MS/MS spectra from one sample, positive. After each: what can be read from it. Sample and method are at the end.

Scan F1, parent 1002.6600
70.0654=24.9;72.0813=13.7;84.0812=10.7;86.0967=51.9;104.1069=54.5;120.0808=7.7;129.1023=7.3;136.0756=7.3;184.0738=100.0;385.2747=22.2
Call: Fragments with one fitting formula: 120.0808 C8H10N+, 104.1069 C5H14NO+, 86.0967 C5H12N+, 84.0812 C5H10N+, 72.0813 C4H10N+, 70.0654 C4H8N+. Possible markers: 104.1069 (choline), 70.0654 (proline immonium). Observed at 358 s.

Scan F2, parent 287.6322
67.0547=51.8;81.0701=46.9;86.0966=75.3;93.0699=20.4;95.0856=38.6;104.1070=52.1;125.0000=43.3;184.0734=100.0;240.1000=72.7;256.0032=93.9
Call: Fragments with one fitting formula: 86.0966 C5H12N+, 81.0701 C6H9+, 67.0547 C5H7+. Observed at 360 s.

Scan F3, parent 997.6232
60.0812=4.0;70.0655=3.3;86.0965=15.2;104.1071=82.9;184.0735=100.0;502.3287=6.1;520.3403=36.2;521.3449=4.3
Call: Fragments with one fitting formula: 104.1071 C5H14NO+, 86.0965 C5H12N+. Possible markers: 104.1071 (choline). Observed at 361 s.

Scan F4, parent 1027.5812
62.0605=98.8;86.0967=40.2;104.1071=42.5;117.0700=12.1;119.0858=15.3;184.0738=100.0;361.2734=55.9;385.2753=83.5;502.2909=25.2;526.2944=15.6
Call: Fragments with one fitting formula: 119.0858 C9H11+, 117.0700 C9H9+, 104.1071 C5H14NO+, 86.0967 C5H12N+, 62.0605 C2H8NO+. Possible markers: 104.1071 (choline). Observed at 362 s.

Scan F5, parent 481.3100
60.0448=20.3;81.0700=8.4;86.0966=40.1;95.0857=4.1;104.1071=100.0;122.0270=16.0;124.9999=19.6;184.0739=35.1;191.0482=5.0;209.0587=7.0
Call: Ion formula probably C23H47NO7P+. What was isolated is the M+1 isotope of that ion. Estimated probability 0.53. Observed at 367 s.

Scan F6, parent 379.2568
112.0377=2.7 <C3H7NNaO2+>;112.9997=6.2;169.0266=18.0;308.2204=27.0 <C16H31NNaO3+ loss of C3H5NO>;309.2231=3.3;379.2570=100.0 <precursor>
Call: Ion formula probably C19H36N2NaO4+. A better scan would help confirm this. Estimated probability 0.70. Observed at 381 s.

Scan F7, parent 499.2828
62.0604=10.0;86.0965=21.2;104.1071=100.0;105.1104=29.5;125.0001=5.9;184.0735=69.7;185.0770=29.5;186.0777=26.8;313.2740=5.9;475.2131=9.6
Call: Fragments with one fitting formula: 104.1071 C5H14NO+, 86.0965 C5H12N+, 62.0604 C2H8NO+. Possible markers: 104.1071 (choline). Observed at 382 s.

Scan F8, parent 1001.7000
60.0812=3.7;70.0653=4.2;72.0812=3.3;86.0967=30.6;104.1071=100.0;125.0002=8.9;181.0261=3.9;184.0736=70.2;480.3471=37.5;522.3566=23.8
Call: Fragments with one fitting formula: 104.1071 C5H14NO+, 86.0967 C5H12N+. Possible markers: 104.1071 (choline). Observed at 386 s.

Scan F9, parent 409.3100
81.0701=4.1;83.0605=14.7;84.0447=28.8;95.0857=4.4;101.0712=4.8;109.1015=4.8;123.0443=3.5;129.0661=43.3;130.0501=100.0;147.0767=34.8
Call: Candidate ion formulas, none certain: C20H45N2O4S+ 0.72. The first would be C20H44N2O4S as [M+H]+. If C20H45N2O4S+: fragments: 147.0767 C5H11N2O3+, 130.0501 C5H8NO3+, 129.0661 C5H9N2O2+, 109.1015 C8H13+, 101.0712 C4H9N2O+, 95.0857 C7H11+, 84.0447 C4H6NO+, 83.0605 C4H7N2+, 81.0701 C6H9+. Observed at 388 s.

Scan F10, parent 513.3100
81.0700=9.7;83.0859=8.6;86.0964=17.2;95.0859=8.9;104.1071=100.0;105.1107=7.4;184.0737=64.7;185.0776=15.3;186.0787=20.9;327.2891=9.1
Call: Fragments with one fitting formula: 104.1071 C5H14NO+, 95.0859 C7H11+, 86.0964 C5H12N+, 83.0859 C6H11+, 81.0700 C6H9+. Possible markers: 104.1071 (choline). Observed at 390 s.

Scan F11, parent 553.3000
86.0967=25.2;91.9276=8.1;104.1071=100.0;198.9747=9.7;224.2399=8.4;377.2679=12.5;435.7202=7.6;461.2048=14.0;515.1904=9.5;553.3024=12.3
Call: Neutral losses: C6H8O6 to 377.2679. Fragments with one fitting formula: 104.1071 C5H14NO+, 86.0967 C5H12N+. Possible markers: 104.1071 (choline), 86.0967 (leucine or isoleucine immonium). Observed at 391 s.

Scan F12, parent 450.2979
60.0812=16.3 <C3H10N+>;67.0547=12.0 <C5H7+>;81.0702=34.4 <C6H9+>;85.0286=100.0 <C4H5O2+>;93.1137=6.8;95.0856=32.7 <C7H11+>;109.1011=11.6 <C8H13+>;155.0105=15.4 <C5H8KO3+>;265.9439=6.5;403.1176=6.9
Call: Ion formula probably C24H45KNO4+. Another ion of the same compound would help confirm this. Estimated probability 0.51. Observed at 391 s.

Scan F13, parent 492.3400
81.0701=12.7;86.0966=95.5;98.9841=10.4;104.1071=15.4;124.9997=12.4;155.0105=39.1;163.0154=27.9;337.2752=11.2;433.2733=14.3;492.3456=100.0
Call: Fragments with one fitting formula: 104.1071 C5H14NO+, 86.0966 C5H12N+, 81.0701 C6H9+. Possible markers: 104.1071 (choline). Observed at 395 s.

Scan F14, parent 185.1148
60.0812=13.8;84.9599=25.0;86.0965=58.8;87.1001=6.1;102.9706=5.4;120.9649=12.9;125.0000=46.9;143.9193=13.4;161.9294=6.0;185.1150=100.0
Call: Likely inorganic or metal-containing ion. A better scan would help confirm this. Estimated probability 0.78. Observed at 396 s.

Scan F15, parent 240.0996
71.0731=2.2;86.0966=61.5 <C5H12N+>;125.0000=66.4 <C2H6O4P+>;181.0262=48.0 <C5H10O5P+ loss of C3H9N>;240.0998=100.0 <precursor>
Call: Tentatively C[N+](C)(C)CCOP(=O)(O)OCCC=O or a related isomer (C8H19NO5P, [M]+). Estimated probability 0.50. Observed at 405 s.
Chance of each structure: Glycero-3-phosphocholine, C[N+](C)(C)CCOP(=O)([O-])OCC(O)CO as [M+H-H2O]+: 0.30; C[N+](C)(C)CCOP(=O)(O)OCCC=O as [M]+: 0.21; C[N+](C)(C)CCOP(=O)([O-])OCC1CO1 as [M+H]+: 0.06; 2-oxopropyl 2-(trimethylazaniumyl)ethyl phosphate, CC(=O)COP(=O)([O-])OCC[N+](C)(C)C as [M]+: 0.06; other: 0.37

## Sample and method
Organism: Mus musculus
Mass spectrometer: Q Exactive
Sample metadata: extract: methanol-water (1:1); method: reverse phase C18, positive ESI, Q Exactive; material: jejunum
Study: ABX 3D Mouse Plates 1-16
